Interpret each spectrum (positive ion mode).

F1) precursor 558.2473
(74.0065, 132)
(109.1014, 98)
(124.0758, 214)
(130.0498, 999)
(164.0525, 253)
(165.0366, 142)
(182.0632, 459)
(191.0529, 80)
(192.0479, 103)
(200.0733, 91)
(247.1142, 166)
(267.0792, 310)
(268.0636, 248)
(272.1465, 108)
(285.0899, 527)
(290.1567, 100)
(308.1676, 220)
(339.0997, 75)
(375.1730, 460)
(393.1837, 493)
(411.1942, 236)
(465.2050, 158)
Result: Assigned ions: 393.1837 C20H29N2O4S+, 308.1676 C17H26NO2S+, 182.0632 C9H12NOS+, 164.0525 C9H10NS+, 130.0498 C5H8NO3+, 124.0758 C7H10NO+. Best ion formula, uncertain: C25H40N3O9S+. Likely class: Carboxylic acids and derivatives. Estimated probability 0.59. RT = 5.0 min

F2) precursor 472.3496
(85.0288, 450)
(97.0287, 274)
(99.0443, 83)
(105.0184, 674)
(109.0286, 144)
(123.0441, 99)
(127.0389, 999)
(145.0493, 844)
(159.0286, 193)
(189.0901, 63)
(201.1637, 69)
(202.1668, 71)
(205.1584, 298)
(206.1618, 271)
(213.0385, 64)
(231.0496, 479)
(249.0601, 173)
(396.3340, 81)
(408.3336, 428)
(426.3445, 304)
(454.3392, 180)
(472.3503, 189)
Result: Losses from the precursor: CH2O2 to 426.3445. Small ions: 105.0184 C3H5O4+, 97.0287 C5H5O2+, 85.0288 C4H5O2+. No confident formula. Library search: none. RT = 5.7 min

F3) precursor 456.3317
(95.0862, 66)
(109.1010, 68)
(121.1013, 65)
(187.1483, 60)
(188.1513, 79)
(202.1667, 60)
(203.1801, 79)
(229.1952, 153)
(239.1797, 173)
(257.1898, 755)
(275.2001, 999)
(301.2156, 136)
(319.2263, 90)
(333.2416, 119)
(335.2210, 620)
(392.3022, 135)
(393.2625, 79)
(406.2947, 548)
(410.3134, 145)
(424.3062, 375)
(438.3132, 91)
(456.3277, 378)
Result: Losses from the precursor: CH4O to 424.3062. Small ions: 121.1013 C9H13+, 109.1010 C8H13+, 95.0862 C7H11+. No confident formula. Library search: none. RT = 6.1 min

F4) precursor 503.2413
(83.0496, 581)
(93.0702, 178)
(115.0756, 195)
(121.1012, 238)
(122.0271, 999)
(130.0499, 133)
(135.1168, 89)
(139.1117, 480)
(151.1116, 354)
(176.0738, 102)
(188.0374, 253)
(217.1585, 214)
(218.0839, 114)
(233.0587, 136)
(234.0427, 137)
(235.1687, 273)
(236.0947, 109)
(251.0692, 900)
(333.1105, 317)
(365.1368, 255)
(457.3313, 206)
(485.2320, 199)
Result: Losses from the precursor: H2O to 485.2320. Small ions: 121.1012 C9H13+, 115.0756 C6H11O2+, 83.0496 C5H7O+. No confident formula. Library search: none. RT = 5.3 min

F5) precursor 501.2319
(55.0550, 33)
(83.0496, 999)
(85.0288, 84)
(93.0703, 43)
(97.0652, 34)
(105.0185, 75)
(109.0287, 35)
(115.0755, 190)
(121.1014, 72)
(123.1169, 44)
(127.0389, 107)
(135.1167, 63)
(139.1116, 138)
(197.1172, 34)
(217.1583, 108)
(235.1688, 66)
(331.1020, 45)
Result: Best ion formula, uncertain: C24H37O11+. Estimated probability 0.81. RT = 6.3 min

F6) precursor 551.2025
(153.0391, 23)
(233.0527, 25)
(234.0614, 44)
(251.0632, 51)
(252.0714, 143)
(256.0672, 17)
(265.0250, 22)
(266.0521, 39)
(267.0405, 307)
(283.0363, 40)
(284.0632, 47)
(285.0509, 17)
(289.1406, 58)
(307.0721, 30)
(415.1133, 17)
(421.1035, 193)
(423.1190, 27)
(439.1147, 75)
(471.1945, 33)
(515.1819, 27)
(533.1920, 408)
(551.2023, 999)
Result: Formula candidates: C29H31N2O9+ (100% of fragment height). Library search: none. RT = 5.6 min

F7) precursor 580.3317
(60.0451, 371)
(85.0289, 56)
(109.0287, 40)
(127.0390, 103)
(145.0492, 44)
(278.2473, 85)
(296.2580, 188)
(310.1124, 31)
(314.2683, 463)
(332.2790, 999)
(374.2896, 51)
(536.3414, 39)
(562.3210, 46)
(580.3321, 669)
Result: Likely formula C27H49NO12 ([M+H]+, ion C27H50NO12+). RT = 5.0 min

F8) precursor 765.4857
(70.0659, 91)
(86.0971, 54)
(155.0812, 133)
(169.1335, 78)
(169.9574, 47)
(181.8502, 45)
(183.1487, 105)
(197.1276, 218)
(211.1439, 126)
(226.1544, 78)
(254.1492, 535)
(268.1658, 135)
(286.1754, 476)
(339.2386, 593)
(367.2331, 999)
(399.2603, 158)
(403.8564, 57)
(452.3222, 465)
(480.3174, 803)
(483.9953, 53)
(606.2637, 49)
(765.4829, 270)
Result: Main product ions: 452.3222 C22H46NO8+, 367.2331 C17H35O8+. Likely formula C37H64N8O9 ([M+H]+, ion C37H65N8O9+). Estimated probability 0.79. RT = 4.5 min.
Structure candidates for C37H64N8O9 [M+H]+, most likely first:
CC(C)CC(N)C(=O)N1CCCC1C(=O)NCC(=O)NC(C(=O)NC(CC(C)C)C(=O)N1CCCC1C(=O)NC(C(=O)NC(C)C(=O)O)C(C)C)C(C)C (46%)
something else (54%)

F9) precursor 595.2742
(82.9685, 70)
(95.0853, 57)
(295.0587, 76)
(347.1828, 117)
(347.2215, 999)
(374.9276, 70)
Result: Best ion formula, uncertain: C30H43O12+. This ion alone may not settle the call. Estimated probability 0.65. RT = 5.8 min

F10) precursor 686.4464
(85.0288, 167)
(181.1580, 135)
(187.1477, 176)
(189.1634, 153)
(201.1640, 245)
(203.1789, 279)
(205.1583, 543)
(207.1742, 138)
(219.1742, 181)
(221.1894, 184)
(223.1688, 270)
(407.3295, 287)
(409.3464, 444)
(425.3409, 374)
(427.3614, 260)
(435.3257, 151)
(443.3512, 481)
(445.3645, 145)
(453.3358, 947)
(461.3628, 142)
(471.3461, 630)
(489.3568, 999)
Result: Main product ions: 489.3568 C30H49O5+, 219.1742 C15H23O+, 205.1583 C14H21O+, 201.1640 C15H21+. Likely formula C36H60O11 ([M+NH4]+, ion C36H64NO11+). RT = 5.8 min

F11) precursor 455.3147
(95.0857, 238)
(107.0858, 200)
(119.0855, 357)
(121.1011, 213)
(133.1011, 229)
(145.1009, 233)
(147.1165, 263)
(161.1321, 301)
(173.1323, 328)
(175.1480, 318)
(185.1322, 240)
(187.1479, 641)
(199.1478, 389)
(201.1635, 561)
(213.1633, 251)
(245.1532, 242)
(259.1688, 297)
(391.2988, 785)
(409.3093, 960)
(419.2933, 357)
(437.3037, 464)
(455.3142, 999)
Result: Composition C29H43O4+; not identified further. May be an in-source fragment. Estimated probability 1.00. RT = 5.5 min

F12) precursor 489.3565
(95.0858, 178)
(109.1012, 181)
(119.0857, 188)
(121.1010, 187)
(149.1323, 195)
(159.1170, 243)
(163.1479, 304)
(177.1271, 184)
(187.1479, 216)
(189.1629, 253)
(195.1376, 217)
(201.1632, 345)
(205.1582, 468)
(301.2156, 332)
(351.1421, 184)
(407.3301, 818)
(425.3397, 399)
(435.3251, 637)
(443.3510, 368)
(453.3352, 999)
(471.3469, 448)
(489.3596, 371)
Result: Losses from the precursor: H2O to 471.3469, 3 H2O to 435.3251. Composition C30H49O5+; not identified further. Estimated probability 1.00. RT = 5.7 min

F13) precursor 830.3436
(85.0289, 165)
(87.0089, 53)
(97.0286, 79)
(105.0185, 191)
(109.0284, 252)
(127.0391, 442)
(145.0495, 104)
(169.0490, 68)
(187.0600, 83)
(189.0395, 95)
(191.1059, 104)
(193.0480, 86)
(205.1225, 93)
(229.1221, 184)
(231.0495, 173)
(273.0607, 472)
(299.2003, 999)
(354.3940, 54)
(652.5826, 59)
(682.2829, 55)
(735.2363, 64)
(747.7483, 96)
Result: Peaks explained: 299.2003 C20H27O2+, 273.0607 C11H13O8+. Best ion formula, uncertain: C38H56NO19+. Estimated probability 0.77. RT = 6.4 min

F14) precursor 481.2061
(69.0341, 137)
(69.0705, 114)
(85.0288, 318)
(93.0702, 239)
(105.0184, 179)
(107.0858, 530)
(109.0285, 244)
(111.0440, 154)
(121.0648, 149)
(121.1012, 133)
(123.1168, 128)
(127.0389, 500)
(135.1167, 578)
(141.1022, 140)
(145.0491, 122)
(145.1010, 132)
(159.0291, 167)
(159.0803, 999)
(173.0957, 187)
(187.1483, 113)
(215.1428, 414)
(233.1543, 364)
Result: Small ions: 135.1167 C10H15+, 107.0858 C8H11+, 85.0288 C4H5O2+. No confident formula. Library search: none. RT = 4.5 min

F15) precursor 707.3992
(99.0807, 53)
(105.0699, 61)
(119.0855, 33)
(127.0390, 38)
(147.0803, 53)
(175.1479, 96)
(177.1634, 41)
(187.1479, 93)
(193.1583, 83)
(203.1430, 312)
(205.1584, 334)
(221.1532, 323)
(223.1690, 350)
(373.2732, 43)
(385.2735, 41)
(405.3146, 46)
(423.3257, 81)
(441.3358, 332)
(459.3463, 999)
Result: Main product ions: 459.3463 C29H47O4+, 223.1690 C14H23O2+. Best ion formula, uncertain: C38H59O12+. Estimated probability 0.82. RT = 5.7 min

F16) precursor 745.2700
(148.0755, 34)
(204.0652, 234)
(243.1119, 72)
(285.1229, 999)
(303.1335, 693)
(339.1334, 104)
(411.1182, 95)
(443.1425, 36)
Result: Likely formula C38H40N4O12 ([M+H]+, ion C38H41N4O12+). Likely class: Tetrapyrroles and derivatives. Estimated probability 0.82. RT = 5.7 min.
Structure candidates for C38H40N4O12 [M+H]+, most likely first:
COC(=O)C1C(=O)c2c([nH]c(Cc3[nH]c(C=O)c(C)c3CCOC(=O)CC(=O)O)c2C)C1c1[nH]c(C=C2NC(=O)C(C3CO3)=C2C)c(C)c1CCC(=O)O (in silico) (19%)
something else (81%)

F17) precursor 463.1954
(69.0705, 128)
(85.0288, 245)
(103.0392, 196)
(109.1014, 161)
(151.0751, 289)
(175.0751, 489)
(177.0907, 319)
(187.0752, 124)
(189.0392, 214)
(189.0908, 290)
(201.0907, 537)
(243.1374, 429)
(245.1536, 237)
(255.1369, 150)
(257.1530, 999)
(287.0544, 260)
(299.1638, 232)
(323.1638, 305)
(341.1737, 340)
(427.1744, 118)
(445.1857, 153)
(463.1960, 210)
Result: Losses from the precursor: H2O to 445.1857. Best ion formula, uncertain: C24H31O9+. Estimated probability 0.78. RT = 5.6 min

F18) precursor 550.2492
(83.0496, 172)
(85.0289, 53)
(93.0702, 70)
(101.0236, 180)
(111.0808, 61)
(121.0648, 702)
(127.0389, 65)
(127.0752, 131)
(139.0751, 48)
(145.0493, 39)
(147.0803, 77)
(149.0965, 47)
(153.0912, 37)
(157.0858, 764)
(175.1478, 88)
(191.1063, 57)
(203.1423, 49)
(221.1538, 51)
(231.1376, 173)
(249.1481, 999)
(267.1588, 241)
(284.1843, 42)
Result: Fragment formulas: 157.0858 C8H13O3+, 121.0648 C8H9O+. Likely formula C24H36O13 ([M+NH4]+, ion C24H40NO13+). Estimated probability 0.99. RT = 4.8 min

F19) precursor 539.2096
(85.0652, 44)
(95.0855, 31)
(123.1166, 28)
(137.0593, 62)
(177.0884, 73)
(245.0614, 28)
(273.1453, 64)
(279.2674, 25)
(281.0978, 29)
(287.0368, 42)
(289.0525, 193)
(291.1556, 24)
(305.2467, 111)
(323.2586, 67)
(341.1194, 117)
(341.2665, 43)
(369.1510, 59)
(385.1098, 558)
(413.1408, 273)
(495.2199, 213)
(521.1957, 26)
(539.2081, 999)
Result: Main product ions: 495.2199 C23H36NaO10+, 323.2586 C20H35O3+, 177.0884 C9H14NaO2+. Best ion formula, uncertain: C24H36NaO12+. RT = 4.8 min

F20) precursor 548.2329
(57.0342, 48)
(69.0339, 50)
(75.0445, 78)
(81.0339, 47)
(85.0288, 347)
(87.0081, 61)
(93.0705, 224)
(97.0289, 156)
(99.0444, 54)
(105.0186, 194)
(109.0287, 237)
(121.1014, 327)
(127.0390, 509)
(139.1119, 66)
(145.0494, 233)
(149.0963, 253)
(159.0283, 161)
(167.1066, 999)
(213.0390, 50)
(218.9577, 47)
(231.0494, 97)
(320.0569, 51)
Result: Best ion formula, uncertain: C24H38NO13+. Estimated probability 0.81. RT = 6.4 min

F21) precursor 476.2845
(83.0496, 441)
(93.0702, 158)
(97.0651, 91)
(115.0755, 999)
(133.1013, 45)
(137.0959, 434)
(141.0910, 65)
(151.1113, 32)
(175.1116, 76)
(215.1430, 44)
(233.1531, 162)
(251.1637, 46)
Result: Best ion formula, uncertain: C23H42NO9+. Estimated probability 0.51. RT = 4.3 min

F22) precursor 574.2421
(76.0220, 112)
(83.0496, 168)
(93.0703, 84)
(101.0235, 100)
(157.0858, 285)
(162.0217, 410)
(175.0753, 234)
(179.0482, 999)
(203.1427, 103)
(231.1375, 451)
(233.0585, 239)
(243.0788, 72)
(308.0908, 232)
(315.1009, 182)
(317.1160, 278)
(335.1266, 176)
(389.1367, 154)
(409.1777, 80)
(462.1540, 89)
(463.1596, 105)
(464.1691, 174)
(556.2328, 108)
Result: Losses from the precursor: H2O to 556.2328. Likely formula C25H39N3O10S ([M+H]+, ion C25H40N3O10S+). Likely class: Carboxylic acids and derivatives. Estimated probability 0.85. RT = 4.5 min

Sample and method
Sample origin: Thymus praecox
MS platform: Orbitrap Fusion
Setting: botanical garden, adult live plants
Material: leaf
Data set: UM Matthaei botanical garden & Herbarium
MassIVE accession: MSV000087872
